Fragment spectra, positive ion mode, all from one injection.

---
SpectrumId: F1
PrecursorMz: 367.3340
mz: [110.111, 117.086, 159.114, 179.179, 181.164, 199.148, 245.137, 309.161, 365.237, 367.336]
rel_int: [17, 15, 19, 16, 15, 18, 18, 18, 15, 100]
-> The ion is C27H43+. This scan alone may not settle the call. Much of the strong signal is not assigned to this ion. It comes off at 7.9 min.

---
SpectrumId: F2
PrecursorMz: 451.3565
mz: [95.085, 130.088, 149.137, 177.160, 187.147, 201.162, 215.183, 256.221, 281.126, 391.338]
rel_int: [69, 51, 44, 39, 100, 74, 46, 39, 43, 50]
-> By mass alone: 95.085 C7H11+. It comes off at 7.9 min.

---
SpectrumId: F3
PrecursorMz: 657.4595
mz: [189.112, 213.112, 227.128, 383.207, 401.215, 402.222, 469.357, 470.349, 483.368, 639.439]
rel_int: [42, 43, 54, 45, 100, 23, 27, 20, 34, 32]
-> Tentative composition C36H65O10+. It comes off at 7.9 min.
Annotated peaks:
  483.368 = C28H51O6+
  402.222 = C20H34O8+•
  401.215 = C20H33O8+
  383.207 = C20H31O7+
  227.128 = C12H19O4+
  213.112 = C11H17O4+
  189.112 = C9H17O4+

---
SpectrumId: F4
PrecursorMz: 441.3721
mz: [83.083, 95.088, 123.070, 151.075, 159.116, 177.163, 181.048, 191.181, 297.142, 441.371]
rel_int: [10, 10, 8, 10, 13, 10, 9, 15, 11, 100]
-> The ion is C30H49O2+. It comes off at 8.0 min.

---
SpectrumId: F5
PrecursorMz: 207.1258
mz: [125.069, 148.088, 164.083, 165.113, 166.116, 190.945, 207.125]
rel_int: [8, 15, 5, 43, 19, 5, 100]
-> Tentative composition C8H20N2O2P+. This ion alone may not settle the call. It comes off at 8.0 min.

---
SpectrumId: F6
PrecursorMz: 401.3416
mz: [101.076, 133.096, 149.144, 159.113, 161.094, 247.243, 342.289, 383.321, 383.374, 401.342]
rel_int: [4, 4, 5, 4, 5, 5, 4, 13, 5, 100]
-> Tentative composition C27H45O2+. It comes off at 8.0 min.

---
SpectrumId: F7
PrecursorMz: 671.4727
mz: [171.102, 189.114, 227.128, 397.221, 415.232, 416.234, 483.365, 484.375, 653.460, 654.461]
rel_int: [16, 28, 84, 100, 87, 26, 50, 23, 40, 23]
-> Tentative composition C37H67O10+. It comes off at 8.1 min.
Annotated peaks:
  653.460 = C37H65O9+
  483.365 = C28H51O6+
  415.232 = C21H35O8+
  397.221 = C21H33O7+
  227.128 = C12H19O4+
  171.102 = C9H15O3+

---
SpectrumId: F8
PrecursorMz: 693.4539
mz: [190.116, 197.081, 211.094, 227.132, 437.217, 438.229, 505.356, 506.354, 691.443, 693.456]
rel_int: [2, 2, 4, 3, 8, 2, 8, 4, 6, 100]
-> The ion is C37H66NaO10+. This scan alone may not settle the call. It comes off at 8.1 min.

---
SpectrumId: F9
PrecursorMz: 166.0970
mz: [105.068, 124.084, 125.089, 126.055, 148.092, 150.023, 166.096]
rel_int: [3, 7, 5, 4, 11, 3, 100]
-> Tentative composition C8H12N3O+. This scan alone may not settle the call. It comes off at 8.1 min.

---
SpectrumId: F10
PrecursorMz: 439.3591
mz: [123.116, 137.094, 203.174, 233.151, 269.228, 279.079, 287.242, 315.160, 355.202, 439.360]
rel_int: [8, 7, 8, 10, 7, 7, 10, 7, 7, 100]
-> Tentative composition C30H47O2+. This scan alone may not settle the call. It comes off at 8.1 min.

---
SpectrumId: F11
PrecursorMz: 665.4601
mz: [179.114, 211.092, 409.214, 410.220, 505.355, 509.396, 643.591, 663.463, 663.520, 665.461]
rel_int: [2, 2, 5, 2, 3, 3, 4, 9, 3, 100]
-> The ion is C36H66NaO9+. This ion alone may not settle the call. It comes off at 8.1 min.

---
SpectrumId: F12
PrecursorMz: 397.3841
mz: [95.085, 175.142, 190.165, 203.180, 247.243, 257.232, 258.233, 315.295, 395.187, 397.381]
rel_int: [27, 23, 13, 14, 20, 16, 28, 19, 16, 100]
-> The ion is C29H49+. This scan alone may not settle the call. It comes off at 8.1 min.

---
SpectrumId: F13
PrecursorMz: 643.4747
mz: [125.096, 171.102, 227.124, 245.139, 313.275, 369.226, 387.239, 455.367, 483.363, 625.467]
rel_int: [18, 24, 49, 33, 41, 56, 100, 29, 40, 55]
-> Tentative composition C36H67O9+. It comes off at 8.2 min.
Annotated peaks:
  625.467 = C36H65O8+
  387.239 = C20H35O7+
  369.226 = C20H33O6+
  313.275 = C19H37O3+
  245.139 = C12H21O5+
  171.102 = C9H15O3+
  125.096 = C8H13O+

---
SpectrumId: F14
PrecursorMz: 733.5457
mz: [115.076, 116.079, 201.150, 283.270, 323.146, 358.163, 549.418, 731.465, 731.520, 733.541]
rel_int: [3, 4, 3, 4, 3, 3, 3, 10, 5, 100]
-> Tentative composition C38H78NaO11+. This ion alone may not settle the call. It comes off at 8.3 min.

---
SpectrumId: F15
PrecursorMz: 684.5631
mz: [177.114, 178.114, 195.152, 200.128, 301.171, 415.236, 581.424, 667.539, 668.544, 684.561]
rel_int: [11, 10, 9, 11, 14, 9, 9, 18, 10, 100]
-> Tentative composition C36H78NO10+. This scan alone may not settle the call. It comes off at 8.3 min.

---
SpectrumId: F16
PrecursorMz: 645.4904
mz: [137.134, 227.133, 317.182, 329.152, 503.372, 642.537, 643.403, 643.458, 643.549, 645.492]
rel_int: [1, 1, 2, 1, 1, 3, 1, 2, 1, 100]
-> Tentative composition C34H70NaO9+. This ion alone may not settle the call. It comes off at 8.3 min.

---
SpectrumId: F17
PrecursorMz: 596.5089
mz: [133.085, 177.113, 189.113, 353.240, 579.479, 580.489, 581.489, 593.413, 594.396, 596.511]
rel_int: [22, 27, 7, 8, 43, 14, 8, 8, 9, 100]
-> Tentative composition C32H70NO8+. Estimated probability 0.63. It comes off at 8.3 min.
Ranked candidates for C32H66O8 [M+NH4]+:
  0.21 CCCCCCCCCCCCCCCCCCOCCOCCOCCOCCOCCOCCOCCO
  0.79 not listed
Annotated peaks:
  596.511 = C32H70NO8+ precursor
  579.479 = C32H67O8+
  189.113 = C9H17O4+

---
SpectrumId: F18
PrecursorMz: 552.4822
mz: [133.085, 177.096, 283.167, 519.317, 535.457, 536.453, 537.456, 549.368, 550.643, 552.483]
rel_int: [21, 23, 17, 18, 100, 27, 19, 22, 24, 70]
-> Tentative composition C30H66NO7+. This scan alone may not settle the call. It comes off at 8.3 min.

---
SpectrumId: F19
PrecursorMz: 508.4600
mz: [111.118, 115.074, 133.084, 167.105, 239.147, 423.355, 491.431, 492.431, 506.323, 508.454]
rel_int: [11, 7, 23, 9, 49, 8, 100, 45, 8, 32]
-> Ion C28H62NO6+, likely [M+NH4]+ of C28H58O6; structure open. This scan alone may not settle the call. Estimated probability 0.83. It comes off at 8.4 min.
Ranked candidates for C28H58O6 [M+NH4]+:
  0.36 2-[2-[2-[2-(2-octadecoxyethoxy)ethoxy]ethoxy]ethoxy]ethanol, CCCCCCCCCCCCCCCCCCOCCOCCOCCOCCOCCO
  0.64 not listed
Annotated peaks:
  508.454 = C28H62NO6+ precursor
  491.431 = C28H59O6+
  239.147 = C10H23O6+
  115.074 = C6H11O2+

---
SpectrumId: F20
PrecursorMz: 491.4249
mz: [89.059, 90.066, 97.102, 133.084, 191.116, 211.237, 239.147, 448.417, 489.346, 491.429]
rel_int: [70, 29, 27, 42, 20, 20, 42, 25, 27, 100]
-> Mass differences fit HNCO to 448.417. By mass alone: 97.102 C7H13+, 89.059 C4H9O2+. It comes off at 8.4 min.

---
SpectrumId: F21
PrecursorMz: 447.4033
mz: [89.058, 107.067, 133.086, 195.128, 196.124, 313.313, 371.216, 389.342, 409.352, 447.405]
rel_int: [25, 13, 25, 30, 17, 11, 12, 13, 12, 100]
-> Tentative composition C26H55O5+. This scan alone may not settle the call. It comes off at 8.4 min.

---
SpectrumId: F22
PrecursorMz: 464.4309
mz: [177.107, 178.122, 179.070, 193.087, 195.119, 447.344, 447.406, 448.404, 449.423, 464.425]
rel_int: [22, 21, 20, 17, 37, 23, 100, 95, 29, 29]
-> Tentative composition C26H58NO5+. It comes off at 8.4 min.

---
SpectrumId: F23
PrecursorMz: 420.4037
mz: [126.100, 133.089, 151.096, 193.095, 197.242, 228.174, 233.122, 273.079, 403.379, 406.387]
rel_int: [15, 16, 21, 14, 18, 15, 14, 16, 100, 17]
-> Tentative composition C24H54NO4+. It comes off at 8.4 min.

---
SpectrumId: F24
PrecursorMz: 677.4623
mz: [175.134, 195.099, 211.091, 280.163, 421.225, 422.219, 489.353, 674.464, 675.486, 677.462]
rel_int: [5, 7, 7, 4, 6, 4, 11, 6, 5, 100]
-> Tentative composition C37H66NaO9+. This ion alone may not settle the call. It comes off at 8.4 min.

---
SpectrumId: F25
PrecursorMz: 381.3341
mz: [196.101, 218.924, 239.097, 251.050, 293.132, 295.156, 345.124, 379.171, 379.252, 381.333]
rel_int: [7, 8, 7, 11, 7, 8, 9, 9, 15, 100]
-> The ion is C22H46NaO3+. This ion alone may not settle the call. It comes off at 8.4 min.

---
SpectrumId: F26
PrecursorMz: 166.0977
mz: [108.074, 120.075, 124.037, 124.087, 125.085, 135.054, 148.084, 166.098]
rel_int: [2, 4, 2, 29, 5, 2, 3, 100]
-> Ion C8H12N3O+, likely [M+H]+ of C8H11N3O; structure open. Likely class: Organonitrogen compounds. This scan alone may not settle the call. Estimated probability 0.90. It comes off at 8.5 min.
Annotated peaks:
  166.098 = C8H12N3O+ precursor
  124.087 = C6H10N3+

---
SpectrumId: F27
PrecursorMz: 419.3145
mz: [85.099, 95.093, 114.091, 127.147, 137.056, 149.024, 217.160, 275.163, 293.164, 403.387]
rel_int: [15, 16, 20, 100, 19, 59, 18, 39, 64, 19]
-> Ion C26H43O4+, likely [M+H]+ of C26H42O4; structure open. Likely class: Benzene and substituted derivatives. Estimated probability 0.86. It comes off at 8.5 min.
Ranked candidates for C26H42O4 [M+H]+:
  0.29 Diisononyl phthalate, CC(C)CCCCCCOC(=O)c1ccccc1C(=O)OCCCCCCC(C)C
  0.06 Bis(3,5,5-trimethylhexyl) phthalate, CC(CCOC(=O)c1ccccc1C(=O)OCCC(C)CC(C)(C)C)CC(C)(C)C
  0.04 bis(4,5,5-trimethylhexyl) benzene-1,2-dicarboxylate, CC(CCCOC(=O)c1ccccc1C(=O)OCCCC(C)C(C)(C)C)C(C)(C)C
  0.04 bis(3,4,4-trimethylhexyl) benzene-1,2-dicarboxylate, CCC(C)(C)C(C)CCOC(=O)c1ccccc1C(=O)OCCC(C)C(C)(C)CC
  0.04 bis(4,6-dimethylheptyl) benzene-1,2-dicarboxylate, CC(C)CC(C)CCCOC(=O)c1ccccc1C(=O)OCCCC(C)CC(C)C
  0.53 not listed
Annotated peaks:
  275.163 = C17H23O3+
  217.160 = C15H21O+
  149.024 = C8H5O3+
  127.147 = C9H19+

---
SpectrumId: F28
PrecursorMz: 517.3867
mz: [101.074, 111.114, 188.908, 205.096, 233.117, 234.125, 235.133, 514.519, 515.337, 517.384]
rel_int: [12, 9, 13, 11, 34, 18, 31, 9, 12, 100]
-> Tentative composition C32H53O5+. This scan alone may not settle the call. It comes off at 8.6 min.

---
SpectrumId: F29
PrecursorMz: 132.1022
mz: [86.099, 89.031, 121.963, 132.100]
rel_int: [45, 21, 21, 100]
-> The ion is C6H14NO2+. It comes off at 8.7 min.

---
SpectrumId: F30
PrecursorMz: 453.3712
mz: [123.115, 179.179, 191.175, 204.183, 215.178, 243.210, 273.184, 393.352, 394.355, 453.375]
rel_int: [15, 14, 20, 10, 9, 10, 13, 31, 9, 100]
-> Tentative composition C31H49O2+. It comes off at 8.8 min.

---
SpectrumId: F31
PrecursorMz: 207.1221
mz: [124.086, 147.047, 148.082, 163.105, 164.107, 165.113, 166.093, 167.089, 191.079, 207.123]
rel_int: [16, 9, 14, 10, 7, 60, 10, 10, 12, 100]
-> Tentative composition C10H15N4O+. This scan alone may not settle the call. It comes off at 8.8 min.

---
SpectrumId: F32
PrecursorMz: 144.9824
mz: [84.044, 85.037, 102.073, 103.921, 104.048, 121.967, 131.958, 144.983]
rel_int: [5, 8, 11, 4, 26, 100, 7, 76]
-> Reads as inorganic or metal-containing ion. Estimated probability 0.80. It comes off at 8.8 min.

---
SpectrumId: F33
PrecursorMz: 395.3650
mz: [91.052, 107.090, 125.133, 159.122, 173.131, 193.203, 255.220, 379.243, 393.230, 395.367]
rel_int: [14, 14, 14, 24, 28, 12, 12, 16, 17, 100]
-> Tentative composition C29H47+. This scan alone may not settle the call. It comes off at 8.9 min.

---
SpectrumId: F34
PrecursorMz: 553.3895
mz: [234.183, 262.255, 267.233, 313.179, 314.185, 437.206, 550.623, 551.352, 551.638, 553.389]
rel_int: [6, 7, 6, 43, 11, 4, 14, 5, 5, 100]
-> [M+Na]+ of C33H54O5; a weak lead is vitamin e succinate, Cc1c(C)c2c(c(C)c1OC(=O)CCC(=O)O)CCC(C)(CCCC(C)CCCC(C)CCCC(C)C)O2 or something close to it. Likely class: Prenol lipids. This scan alone may not settle the call. Estimated probability 0.53. It comes off at 8.9 min.
Ranked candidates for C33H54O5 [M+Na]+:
  0.53 vitamin e succinate, Cc1c(C)c2c(c(C)c1OC(=O)CCC(=O)O)CCC(C)(CCCC(C)CCCC(C)CCCC(C)C)O2
  0.47 not listed
Annotated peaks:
  553.389 = C33H54NaO5+ precursor
  267.233 = C17H31O2+

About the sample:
Organism or sample type: Homo sapiens
MS platform: maXis
Preparation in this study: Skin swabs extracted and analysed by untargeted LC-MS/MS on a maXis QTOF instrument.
Clinical group: healthy
Material: skin swab
Project: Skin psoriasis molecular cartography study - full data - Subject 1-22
